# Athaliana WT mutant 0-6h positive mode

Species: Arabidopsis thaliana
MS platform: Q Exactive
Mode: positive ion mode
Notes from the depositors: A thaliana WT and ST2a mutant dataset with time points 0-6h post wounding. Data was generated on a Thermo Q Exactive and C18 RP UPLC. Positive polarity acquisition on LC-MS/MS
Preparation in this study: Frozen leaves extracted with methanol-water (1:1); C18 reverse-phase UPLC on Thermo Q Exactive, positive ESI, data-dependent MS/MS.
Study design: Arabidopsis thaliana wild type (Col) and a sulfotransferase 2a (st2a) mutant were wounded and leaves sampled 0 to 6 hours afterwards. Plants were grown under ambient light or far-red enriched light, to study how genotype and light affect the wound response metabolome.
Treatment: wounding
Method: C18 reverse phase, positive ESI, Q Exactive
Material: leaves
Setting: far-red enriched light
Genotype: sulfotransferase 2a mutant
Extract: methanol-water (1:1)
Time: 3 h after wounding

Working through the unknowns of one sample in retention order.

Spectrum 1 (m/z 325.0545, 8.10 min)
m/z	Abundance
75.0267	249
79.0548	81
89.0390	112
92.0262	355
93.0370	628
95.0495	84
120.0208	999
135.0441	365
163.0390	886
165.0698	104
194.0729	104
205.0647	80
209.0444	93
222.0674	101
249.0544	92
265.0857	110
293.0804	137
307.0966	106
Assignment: Likely calcium adduct ion: CaC15H15N3OS+.

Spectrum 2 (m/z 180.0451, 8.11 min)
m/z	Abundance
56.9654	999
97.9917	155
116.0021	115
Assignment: Likely calcium adduct ion: CaC6H10N3O+.

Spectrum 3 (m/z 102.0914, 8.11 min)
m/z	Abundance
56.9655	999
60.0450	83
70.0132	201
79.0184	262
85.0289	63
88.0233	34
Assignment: Ion formula probably C5H12NO+. The call may need more than this one scan. Much of the strong signal is not assigned to this ion.

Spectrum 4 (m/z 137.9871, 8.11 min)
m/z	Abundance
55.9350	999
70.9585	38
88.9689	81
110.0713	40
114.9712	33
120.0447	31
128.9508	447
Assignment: Reads as inorganic or metal-containing ion.

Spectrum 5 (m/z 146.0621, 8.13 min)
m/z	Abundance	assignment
53.0392	53	C4H5+ (loss of C2H7NOS)
55.0549	999	C4H7+ (loss of C2H5NOS)
58.9956	60	C2H3S+ (loss of C4H9NO)
61.0113	483	C2H5S+ (loss of C4H7NO)
65.0062	301	CH5OS+ (loss of C5H7N)
70.0657	99	C4H8N+ (loss of C2H4OS)
75.0268	101	C3H7S+ (loss of C3H5NO)
81.0339	86	C5H5O+ (loss of CH7NS)
82.0657	399	C5H8N+ (loss of CH4OS)
87.0268	362	C4H7S+ (loss of C2H5NO)
91.0548	44
98.0605	230	C5H8NO+ (loss of CH4S)
101.0423	264	C5H9S+ (loss of CH3NO)
118.0653	77
122.0194	68
123.0228	58
129.0370	80	C6H9OS+ (loss of NH3)
146.0633	383	precursor
Assignment: Ion C6H12NOS+, likely [M+H]+ of C6H11NOS; structure open.

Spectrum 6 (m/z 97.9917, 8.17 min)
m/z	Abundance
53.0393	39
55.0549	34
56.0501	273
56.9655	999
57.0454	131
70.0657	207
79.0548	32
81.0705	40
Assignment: No formula scored well. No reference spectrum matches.

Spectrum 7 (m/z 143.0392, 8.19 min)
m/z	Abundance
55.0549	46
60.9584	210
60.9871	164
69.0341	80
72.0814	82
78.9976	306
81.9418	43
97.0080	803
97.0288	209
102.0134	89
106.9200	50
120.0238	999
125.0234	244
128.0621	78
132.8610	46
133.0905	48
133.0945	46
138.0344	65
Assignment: By mass alone: 69.0341 C4H5O+. No formula scored well. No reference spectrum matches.

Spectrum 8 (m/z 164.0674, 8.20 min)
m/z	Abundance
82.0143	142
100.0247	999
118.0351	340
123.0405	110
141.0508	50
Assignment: Likely magnesium adduct ion: MgC6H10N3O+.

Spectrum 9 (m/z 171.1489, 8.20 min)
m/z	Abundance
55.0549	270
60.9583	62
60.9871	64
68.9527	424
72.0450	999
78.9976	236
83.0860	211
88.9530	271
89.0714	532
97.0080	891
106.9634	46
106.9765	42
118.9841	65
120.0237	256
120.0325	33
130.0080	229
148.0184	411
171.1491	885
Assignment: [M+H]+ of C9H18N2O; best candidate, uncertain: 3-Cyclohexyl-1,1-dimethylurea, CN(C)C(=O)NC1CCCCC1.

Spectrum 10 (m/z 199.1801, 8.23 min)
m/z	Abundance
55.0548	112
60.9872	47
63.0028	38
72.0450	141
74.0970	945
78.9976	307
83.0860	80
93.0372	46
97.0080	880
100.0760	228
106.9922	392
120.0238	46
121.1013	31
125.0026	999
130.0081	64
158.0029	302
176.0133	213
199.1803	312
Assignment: Ion C11H23N2O+, likely [M+H]+ of C11H22N2O; structure open. Much of the strong signal is not assigned to this ion.

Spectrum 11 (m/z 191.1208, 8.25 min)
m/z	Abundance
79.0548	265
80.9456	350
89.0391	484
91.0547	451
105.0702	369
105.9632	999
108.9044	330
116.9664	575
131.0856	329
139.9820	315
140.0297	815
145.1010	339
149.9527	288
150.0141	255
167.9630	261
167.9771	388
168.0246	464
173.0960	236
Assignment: Ion formula probably C8H19N2OS+. Another ion of the same compound would help confirm this. Much of the strong signal is not assigned to this ion.

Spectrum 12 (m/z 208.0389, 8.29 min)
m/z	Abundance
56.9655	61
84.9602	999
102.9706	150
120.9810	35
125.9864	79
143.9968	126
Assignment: Reads as inorganic or metal-containing ion.

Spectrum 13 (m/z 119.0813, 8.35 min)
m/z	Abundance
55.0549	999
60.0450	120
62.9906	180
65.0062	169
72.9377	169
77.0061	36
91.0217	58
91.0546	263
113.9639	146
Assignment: Ion formula probably C4H11N2O2+. Another ion of the same compound would help confirm this.

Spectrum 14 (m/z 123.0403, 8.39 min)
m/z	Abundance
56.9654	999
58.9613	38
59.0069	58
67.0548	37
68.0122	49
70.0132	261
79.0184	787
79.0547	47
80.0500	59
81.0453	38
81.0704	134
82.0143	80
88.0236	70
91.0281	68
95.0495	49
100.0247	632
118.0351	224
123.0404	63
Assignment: No formula scored well. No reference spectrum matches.

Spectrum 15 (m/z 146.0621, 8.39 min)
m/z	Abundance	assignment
53.0393	42	C4H5+ (loss of C2H7NOS)
54.0346	49	C3H4N+ (loss of C3H8OS)
55.0549	999	C4H7+ (loss of C2H5NOS)
61.0113	526	C2H5S+ (loss of C4H7NO)
65.0062	377	CH5OS+ (loss of C5H7N)
70.0657	89	C4H8N+ (loss of C2H4OS)
72.0450	42	C3H6NO+ (loss of C3H6S)
75.0269	92	C3H7S+ (loss of C3H5NO)
81.0340	120	C5H5O+ (loss of CH7NS)
82.0657	403	C5H8N+ (loss of CH4OS)
87.0268	380	C4H7S+ (loss of C2H5NO)
98.0604	227	C5H8NO+ (loss of CH4S)
101.0423	326	C5H9S+ (loss of CH3NO)
118.0654	96
122.0194	105
123.0228	62
129.0371	94	C6H9OS+ (loss of NH3)
146.0635	438	precursor
Assignment: Ion C6H12NOS+, likely [M+H]+ of C6H11NOS; structure open.
